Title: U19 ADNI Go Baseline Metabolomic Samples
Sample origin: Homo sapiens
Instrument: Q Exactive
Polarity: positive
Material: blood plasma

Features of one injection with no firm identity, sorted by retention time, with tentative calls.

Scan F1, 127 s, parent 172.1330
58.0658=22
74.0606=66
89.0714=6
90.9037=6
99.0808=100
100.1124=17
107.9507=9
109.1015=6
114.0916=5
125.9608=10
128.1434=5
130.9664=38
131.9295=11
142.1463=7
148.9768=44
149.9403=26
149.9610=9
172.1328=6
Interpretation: Ion C9H18NO2+, likely [M+H]+ of C9H17NO2; structure open. (p = 0.79).
Peak formulas, by exact mass: 172.1328 C9H18NO2+ (precursor) | 128.1434 C8H18N+ (loss of CO2) | 114.0916 C6H12NO+ (loss of C3H6O) | 109.1015 C8H13+ (loss of CH5NO2) | 100.1124 C6H14N+ (loss of C3H4O2) | 99.0808 C6H11O+ (loss of C3H7NO) | 74.0606 C3H8NO+ (loss of C6H10O) | 58.0658 C3H8N+

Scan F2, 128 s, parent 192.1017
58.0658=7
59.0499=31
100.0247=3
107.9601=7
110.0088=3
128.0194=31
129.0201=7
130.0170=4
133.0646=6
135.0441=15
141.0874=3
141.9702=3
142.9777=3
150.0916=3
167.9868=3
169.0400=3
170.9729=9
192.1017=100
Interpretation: Tentative composition C11H14NO2+. This scan alone may not settle the call. (p = 0.73).
Peak formulas, by exact mass: 192.1017 C11H14NO2+ (precursor) | 150.0916 C9H12NO+ (loss of C2H2O) | 135.0441 C8H7O2+ (loss of C3H7N) | 133.0646 C9H9O+ (loss of C2H5NO) | 59.0499 C3H7O+ | 58.0658 C3H8N+

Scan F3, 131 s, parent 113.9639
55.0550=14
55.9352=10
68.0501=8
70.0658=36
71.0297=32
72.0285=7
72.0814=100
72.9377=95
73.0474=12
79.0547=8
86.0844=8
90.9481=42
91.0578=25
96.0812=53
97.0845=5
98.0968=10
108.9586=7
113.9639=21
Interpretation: Reads as iron adduct ion (FeC2H4NO+). This scan alone may not settle the call. (p = 0.95)

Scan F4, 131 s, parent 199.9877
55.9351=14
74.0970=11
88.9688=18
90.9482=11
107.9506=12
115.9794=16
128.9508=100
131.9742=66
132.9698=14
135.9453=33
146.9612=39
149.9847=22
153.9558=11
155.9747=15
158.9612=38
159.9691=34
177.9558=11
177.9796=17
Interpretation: Likely inorganic or metal-containing ion. (p = 0.80)

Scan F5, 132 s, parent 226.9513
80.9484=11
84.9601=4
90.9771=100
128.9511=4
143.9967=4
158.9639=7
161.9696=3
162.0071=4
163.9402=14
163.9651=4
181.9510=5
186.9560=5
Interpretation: Likely inorganic or metal-containing ion. (p = 0.80)

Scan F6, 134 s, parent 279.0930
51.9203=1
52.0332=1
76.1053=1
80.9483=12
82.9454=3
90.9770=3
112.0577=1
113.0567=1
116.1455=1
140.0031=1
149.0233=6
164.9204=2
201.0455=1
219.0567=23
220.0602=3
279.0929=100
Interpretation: Tentative composition C18H16OP+. This scan alone may not settle the call.

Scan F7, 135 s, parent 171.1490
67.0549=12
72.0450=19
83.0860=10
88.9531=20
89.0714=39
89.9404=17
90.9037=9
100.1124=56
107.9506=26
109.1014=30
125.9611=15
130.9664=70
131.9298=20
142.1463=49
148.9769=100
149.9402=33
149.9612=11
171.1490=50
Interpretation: Ion C9H19N2O+, likely [M+H]+ of C9H18N2O; structure open. Some main peaks are unassigned, so the spectrum may be mixed.

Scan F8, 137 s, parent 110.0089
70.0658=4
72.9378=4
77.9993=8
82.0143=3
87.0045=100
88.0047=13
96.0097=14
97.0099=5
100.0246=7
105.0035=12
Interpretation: Reads as magnesium adduct ion (MgC3H4NO2+). (p = 0.94)

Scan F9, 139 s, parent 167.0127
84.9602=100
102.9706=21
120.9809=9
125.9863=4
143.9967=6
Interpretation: Likely inorganic or metal-containing ion. (p = 0.80)

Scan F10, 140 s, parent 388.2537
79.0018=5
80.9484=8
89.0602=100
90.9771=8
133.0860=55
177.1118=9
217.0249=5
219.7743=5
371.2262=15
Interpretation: [M+NH4]+ of C16H34O9, probably Octaethylene glycol, OCCOCCOCCOCCOCCOCCOCCOCCO. Likely class: Organooxygen compounds. (p = 0.88).
Peak formulas, by exact mass: 177.1118 C8H17O4+ (*CCOCCOCCOCCO) | 133.0860 C6H13O3+ (*CCOCCOCCO) | 89.0602 C4H9O2+ (*CCOCCO) | 79.0018 CH3O4+
Ranked candidates for C16H34O9 [M+NH4]+: Octaethylene glycol, OCCOCCOCCOCCOCCOCCOCCOCCO, p=88% | not listed, p=12%

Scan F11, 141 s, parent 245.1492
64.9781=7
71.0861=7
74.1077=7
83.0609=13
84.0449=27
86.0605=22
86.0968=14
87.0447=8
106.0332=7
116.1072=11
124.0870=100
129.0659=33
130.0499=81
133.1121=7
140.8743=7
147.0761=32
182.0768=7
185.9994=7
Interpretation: [M+H]+ of C11H20N2O4; best candidate, uncertain: hexanoylglutamine, CCCCCC(=O)NC(CCC(N)=O)C(=O)O. Likely class: Carboxylic acids and derivatives. (p = 0.54).
Peak formulas, by exact mass: 147.0761 C5H11N2O3+ (loss of C6H10O) | 130.0499 C5H8NO3+ | 129.0659 C5H9N2O2+ | 116.1072 C6H14NO+ | 87.0447 C4H7O2+ | 86.0968 C5H12N+ | 86.0605 C4H8NO+ | 84.0449 C4H6NO+ | 83.0609 C4H7N2+ | 71.0861 C5H11+
Ranked candidates for C11H20N2O4 [M+H]+: hexanoylglutamine, CCCCCC(=O)NC(CCC(N)=O)C(=O)O, p=54% | isocaproylglutamine, CC(C)CCC(=O)NC(CCC(N)=O)C(=O)O, p=5% | not listed, p=41%

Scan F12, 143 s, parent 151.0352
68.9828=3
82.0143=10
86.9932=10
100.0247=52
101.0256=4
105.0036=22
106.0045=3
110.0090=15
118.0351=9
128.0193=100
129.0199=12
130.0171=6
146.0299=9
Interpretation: Reads as magnesium adduct ion (MgC5H7N2O2+). (p = 0.79)

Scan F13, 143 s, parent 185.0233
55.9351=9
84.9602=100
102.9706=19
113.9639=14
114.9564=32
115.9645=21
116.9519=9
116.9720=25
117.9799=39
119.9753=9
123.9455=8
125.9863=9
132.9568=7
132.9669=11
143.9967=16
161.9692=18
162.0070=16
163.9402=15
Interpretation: Likely inorganic or metal-containing ion. (p = 0.80)

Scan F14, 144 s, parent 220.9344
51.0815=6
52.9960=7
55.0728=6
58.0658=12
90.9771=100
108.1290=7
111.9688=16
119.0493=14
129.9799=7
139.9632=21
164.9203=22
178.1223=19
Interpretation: Likely inorganic or metal-containing ion. (p = 0.80)

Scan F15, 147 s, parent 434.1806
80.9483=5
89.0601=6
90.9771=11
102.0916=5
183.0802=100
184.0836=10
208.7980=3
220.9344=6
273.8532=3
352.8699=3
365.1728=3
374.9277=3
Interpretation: Tentative composition C22H28NO8+. (p = 0.55).
Peak formulas, by exact mass: 183.0802 C13H11O+ | 89.0601 C4H9O2+

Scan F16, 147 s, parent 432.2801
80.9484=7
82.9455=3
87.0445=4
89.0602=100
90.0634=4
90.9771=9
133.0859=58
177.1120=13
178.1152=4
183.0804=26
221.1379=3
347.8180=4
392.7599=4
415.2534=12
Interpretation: [M+NH4]+ of C18H38O10, probably Nonaethylene glycol, OCCOCCOCCOCCOCCOCCOCCOCCOCCO. Likely class: Organooxygen compounds. (p = 0.85).
Peak formulas, by exact mass: 415.2534 C18H39O10+ (loss of NH3) | 183.0804 C13H11O+ | 177.1120 C8H17O4+ (*CCOCCOCCOCCO) | 133.0859 C6H13O3+ (*CCOCCOCCO) | 89.0602 C4H9O2+ (*CCOCCO) | 87.0445 C4H7O2+
Ranked candidates for C18H38O10 [M+NH4]+: Nonaethylene glycol, OCCOCCOCCOCCOCCOCCOCCOCCOCCO, p=85% | not listed, p=15%

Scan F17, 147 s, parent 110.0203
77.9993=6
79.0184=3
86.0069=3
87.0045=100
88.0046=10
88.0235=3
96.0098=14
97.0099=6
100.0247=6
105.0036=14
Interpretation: Reads as magnesium adduct ion (MgC2H4N3O+). (p = 0.91)

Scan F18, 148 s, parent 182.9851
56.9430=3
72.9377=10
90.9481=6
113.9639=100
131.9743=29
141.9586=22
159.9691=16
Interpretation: Likely inorganic or metal-containing ion. (p = 0.80)

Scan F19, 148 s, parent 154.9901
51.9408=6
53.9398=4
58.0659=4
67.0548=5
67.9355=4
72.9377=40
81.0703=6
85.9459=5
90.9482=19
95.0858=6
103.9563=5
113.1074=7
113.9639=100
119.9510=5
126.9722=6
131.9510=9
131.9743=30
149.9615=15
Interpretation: Likely inorganic or metal-containing ion. (p = 0.80)

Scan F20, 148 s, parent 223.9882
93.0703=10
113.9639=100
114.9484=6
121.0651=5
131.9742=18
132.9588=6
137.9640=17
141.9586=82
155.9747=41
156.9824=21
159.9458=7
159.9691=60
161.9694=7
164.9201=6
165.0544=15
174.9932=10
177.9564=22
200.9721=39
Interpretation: Likely inorganic or metal-containing ion. (p = 0.80)

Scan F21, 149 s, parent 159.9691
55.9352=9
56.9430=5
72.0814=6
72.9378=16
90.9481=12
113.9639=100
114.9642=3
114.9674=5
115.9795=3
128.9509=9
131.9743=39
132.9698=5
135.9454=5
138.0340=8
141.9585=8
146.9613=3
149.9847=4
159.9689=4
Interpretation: Likely inorganic or metal-containing ion. (p = 0.80)

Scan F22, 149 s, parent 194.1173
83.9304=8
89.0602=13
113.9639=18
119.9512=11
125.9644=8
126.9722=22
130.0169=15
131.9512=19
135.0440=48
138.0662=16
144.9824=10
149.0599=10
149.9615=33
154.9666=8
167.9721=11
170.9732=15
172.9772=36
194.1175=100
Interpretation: The ion is C11H16NO2+. This scan alone may not settle the call.

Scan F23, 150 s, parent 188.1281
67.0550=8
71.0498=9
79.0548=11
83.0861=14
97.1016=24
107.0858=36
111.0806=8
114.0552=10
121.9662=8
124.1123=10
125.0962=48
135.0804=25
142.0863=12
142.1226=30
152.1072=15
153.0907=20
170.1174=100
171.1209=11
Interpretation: [M+H]+ of C9H17NO3; best candidate, uncertain: 9-amino-9-oxononanoic acid, NC(=O)CCCCCCCC(=O)O. Likely class: Fatty Acyls. (p = 0.51).
Peak formulas, by exact mass: 170.1174 C9H16NO2+ (loss of H2O) | 153.0907 C9H13O2+ (loss of H2O + NH3) | 152.1072 C9H14NO+ (loss of 2 H2O) | 142.1226 C8H16NO+ (loss of CH2O2) | 142.0863 C7H12NO2+ (loss of C2H6O) | 135.0804 C9H11O+ (loss of 2 H2O + NH3) | 125.0962 C8H13O+ (loss of CH5NO2) | 124.1123 C8H14N+ (loss of CH2O2 + H2O) | 114.0552 C5H8NO2+ (loss of C4H10O) | 111.0806 C7H11O+ (loss of C2H7NO2) | 107.0858 C8H11+ (loss of CH7NO3) | 97.1016 C7H13+ (loss of C2H5NO3) | 83.0861 C6H11+ | 79.0548 C6H7+ | 71.0498 C4H7O+ | 67.0550 C5H7+
Ranked candidates for C9H17NO3 [M+H]+: 9-amino-9-oxononanoic acid, NC(=O)CCCCCCCC(=O)O, p=51% | 8-amino-7-oxononanoic acid, CC(N)C(=O)CCCCCC(=O)O, p=7% | 8-amino-2-methyl-8-oxooctanoic acid, CC(CCCCCC(N)=O)C(=O)O, p=5% | not listed, p=37%

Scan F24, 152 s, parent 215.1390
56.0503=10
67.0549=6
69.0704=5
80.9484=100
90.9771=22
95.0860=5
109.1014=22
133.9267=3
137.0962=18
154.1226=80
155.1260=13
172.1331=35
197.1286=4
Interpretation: The ion is C10H19N2O3+. (p = 1.00).
Peak formulas, by exact mass: 172.1331 C9H18NO2+ (loss of HNCO) | 154.1226 C9H16NO+ (loss of CH3NO2) | 137.0962 C9H13O+ (loss of CH6N2O2) | 109.1014 C8H13+ | 95.0860 C7H11+ | 69.0704 C5H9+ | 67.0549 C5H7+ | 56.0503 C3H6N+

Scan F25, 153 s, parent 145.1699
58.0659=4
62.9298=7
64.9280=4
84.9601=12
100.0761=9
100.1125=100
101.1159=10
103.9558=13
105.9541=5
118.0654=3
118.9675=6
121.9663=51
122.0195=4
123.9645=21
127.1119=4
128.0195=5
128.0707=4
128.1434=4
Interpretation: Ion C8H21N2+, likely [M+H]+ of C8H20N2; structure open. Some main peaks are unassigned, so the spectrum may be mixed.
